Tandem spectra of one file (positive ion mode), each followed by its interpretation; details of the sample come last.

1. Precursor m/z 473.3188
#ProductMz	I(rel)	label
361.1923	1000	C21H30O3P+ loss of C8H16
417.2548	379	C25H38O3P+ loss of C4H8
305.1300	103	C17H22O3P+ loss of C12H24
455.3184	62
Annotation: Tentative composition C29H46O3P+. Likely class: Benzene and substituted derivatives. Estimated probability 0.72. Elutes at 35.6 min.
Ranked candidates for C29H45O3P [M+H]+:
- 30% CC(C)(C)c1ccc(OP(C)(=O)Oc2ccc(C(C)(C)C)cc2C(C)(C)C)c(C(C)(C)C)c1
- 11% bis(2,4-ditert-butylphenyl) methyl phosphite, COP(Oc1ccc(C(C)(C)C)cc1C(C)(C)C)Oc1ccc(C(C)(C)C)cc1C(C)(C)C
- 4% Cc1cc(C(C)(C)C)c(OP(O)Oc2ccc(C(C)(C)C)cc2C(C)(C)C)c(C(C)(C)C)c1
- 3% Cc1cc(C(C)(C)C)cc(C(C)(C)C)c1OP(O)Oc1ccc(C(C)(C)C)cc1C(C)(C)C
- 52% something else

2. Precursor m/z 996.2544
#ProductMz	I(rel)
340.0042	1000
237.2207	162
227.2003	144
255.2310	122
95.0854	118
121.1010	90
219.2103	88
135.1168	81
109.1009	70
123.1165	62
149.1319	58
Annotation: Low-mass fragments fit 149.1319 C11H17+, 135.1168 C10H15+, 123.1165 C9H15+, 121.1010 C9H13+, 109.1009 C8H13+, 95.0854 C7H11+. Elutes at 36.5 min.

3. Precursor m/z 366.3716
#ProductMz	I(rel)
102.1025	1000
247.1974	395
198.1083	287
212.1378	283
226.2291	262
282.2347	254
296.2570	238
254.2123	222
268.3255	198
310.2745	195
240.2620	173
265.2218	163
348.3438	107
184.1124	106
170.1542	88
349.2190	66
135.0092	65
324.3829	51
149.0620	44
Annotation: Low-mass fragments fit 170.1542 C10H20NO+, 102.1025 C4H12N3+. Elutes at 37.2 min.

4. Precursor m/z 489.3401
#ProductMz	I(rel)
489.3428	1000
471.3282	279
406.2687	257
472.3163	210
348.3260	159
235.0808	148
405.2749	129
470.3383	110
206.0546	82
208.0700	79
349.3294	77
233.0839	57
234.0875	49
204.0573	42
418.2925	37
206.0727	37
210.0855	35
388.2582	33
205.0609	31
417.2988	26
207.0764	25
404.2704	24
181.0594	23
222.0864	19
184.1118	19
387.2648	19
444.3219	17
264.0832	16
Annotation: Precursor loses NH3 to 472.3163. Tentative formulas, best first: C25H46N4NaO4+ 0.11. Elutes at 37.4 min.

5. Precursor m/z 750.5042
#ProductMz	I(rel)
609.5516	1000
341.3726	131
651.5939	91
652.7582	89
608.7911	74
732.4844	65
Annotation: Composition C42H73NO8P+; not identified further. This scan alone may not settle the call. Elutes at 37.5 min.

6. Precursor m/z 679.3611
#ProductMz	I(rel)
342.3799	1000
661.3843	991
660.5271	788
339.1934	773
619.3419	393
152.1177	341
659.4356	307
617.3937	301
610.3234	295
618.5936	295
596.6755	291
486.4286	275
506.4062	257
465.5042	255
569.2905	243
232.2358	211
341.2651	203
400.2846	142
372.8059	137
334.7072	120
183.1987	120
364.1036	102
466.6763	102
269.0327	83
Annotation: Precursor loses C2H4O2 to 619.3419. Low-mass fragments fit 152.1177 C8H14N3+. Elutes at 38.0 min.

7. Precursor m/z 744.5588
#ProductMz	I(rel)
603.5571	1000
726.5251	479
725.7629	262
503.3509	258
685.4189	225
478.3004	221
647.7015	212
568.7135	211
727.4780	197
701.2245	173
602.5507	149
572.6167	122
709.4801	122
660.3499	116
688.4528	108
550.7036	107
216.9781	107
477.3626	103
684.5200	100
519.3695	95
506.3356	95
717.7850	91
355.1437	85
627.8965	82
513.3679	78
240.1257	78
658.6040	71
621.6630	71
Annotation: Tentative composition C41H78NO10+. Elutes at 38.2 min.

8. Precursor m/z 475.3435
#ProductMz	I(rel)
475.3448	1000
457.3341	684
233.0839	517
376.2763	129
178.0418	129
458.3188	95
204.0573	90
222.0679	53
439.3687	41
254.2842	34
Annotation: Precursor loses NH3 to 458.3188, H2O to 457.3341. Tentative formulas, best first: C29H48ClN2O+ 0.23. Elutes at 38.2 min.

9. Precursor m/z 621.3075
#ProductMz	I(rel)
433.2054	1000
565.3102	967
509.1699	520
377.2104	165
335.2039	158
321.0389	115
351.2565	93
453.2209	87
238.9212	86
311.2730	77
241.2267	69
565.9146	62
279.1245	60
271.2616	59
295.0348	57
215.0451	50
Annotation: Composition C33H51O7P2+; not identified further. This scan alone may not settle the call. Elutes at 39.3 min.

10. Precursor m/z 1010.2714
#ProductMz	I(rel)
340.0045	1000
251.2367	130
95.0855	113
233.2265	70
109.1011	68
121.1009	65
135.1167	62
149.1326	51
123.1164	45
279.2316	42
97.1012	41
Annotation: Low-mass fragments fit 149.1326 C11H17+, 135.1167 C10H15+, 121.1009 C9H13+, 109.1011 C8H13+, 95.0855 C7H11+. Elutes at 39.9 min.

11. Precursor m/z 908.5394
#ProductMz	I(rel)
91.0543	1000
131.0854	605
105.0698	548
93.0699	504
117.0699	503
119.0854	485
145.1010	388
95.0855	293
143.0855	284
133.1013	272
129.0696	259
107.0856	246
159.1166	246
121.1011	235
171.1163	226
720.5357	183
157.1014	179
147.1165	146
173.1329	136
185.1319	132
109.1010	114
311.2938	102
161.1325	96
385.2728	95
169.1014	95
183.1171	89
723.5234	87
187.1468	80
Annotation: Low-mass fragments fit 173.1329 C13H17+, 171.1163 C13H15+, 169.1014 C13H13+, 161.1325 C12H17+, 159.1166 C12H15+, 157.1014 C12H13+, 147.1165 C11H15+, 145.1010 C11H13+, 143.0855 C11H11+, 133.1013 C10H13+, 131.0854 C10H11+, 129.0696 C10H9+, 121.1011 C9H13+, 119.0854 C9H11+, 117.0699 C9H9+, 109.1010 C8H13+, 107.0856 C8H11+, 105.0698 C8H9+, 95.0855 C7H11+, 93.0699 C7H9+, 91.0543 C7H7+. Commonly read as 91.0543 (benzyl or tropylium), though other structures fit. Elutes at 41.5 min.

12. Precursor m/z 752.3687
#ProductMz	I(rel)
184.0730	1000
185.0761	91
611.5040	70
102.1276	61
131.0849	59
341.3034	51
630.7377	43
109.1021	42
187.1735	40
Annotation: Low-mass fragments fit 131.0849 C10H11+, 102.1276 C6H16N+. Elutes at 41.6 min.

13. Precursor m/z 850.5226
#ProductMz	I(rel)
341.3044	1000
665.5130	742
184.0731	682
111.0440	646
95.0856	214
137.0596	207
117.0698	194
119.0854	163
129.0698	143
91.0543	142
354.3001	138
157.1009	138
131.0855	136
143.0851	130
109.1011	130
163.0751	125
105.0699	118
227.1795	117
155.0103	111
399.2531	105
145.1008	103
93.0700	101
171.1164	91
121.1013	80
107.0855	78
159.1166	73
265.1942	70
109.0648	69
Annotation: Low-mass fragments fit 171.1164 C13H15+, 159.1166 C12H15+, 157.1009 C12H13+, 145.1008 C11H13+, 143.0851 C11H11+, 131.0855 C10H11+, 129.0698 C10H9+, 121.1013 C9H13+, 119.0854 C9H11+, 117.0698 C9H9+, 111.0440 C6H7O2+, 109.1011 C8H13+, 109.0648 C7H9O+, 107.0855 C8H11+, 105.0699 C8H9+, 95.0856 C7H11+, 93.0700 C7H9+, 91.0543 C7H7+. Elutes at 41.8 min.

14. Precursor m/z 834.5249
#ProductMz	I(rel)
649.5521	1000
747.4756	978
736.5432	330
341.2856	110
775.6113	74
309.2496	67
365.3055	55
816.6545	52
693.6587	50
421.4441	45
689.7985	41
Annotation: Tentative composition C46H77NO10P+. Elutes at 42.3 min.

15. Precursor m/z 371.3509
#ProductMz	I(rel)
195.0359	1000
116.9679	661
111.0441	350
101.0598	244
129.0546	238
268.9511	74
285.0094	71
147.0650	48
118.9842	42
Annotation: Tentative composition C23H47O3+. This ion alone may not settle the call. Much of the strong signal is not assigned to this ion. Elutes at 43.9 min.

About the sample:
Organism: Mus musculus
Acquired on: LTQ Orbitrap Velos
Sample: treatment: West Nile virus E218A mutant; material: brain cortex; strain: C57BL/6J; time: 6 days; method: LC-MS/MS lipidomics, positive mode, C18 150 mm; extract: MPLEx chloroform/methanol, lipid phase
Project: Mouse cortex lipidome response to West Nile Virus
